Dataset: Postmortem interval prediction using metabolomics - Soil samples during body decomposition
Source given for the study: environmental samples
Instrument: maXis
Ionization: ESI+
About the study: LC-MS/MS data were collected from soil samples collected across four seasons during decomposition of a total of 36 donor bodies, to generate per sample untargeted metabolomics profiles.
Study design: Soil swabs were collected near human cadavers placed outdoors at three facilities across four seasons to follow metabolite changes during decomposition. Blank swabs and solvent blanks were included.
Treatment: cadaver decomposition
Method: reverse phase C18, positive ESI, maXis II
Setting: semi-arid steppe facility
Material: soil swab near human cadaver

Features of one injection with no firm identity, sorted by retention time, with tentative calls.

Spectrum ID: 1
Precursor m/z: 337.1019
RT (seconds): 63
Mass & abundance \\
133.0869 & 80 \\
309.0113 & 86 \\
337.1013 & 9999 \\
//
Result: Tentative composition C18H18NaO5+. Another ion of the same compound would help confirm this.

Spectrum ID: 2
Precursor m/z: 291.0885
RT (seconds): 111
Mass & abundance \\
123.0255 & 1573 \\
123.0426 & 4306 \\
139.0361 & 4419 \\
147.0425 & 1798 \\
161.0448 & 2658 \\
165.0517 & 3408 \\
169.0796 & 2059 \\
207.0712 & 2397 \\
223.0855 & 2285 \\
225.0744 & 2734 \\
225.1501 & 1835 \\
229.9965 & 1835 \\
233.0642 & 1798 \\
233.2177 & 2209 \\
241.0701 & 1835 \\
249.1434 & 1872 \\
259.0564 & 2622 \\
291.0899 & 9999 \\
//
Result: The ion is C15H15O6+. A better scan would help confirm this. Some main peaks are unassigned, so the spectrum may be mixed.

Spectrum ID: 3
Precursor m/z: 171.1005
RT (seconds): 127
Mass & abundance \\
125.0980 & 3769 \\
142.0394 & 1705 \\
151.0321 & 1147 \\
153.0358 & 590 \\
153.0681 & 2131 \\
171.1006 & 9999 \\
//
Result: Tentative composition C7H16NaO3+. A better scan would help confirm this.
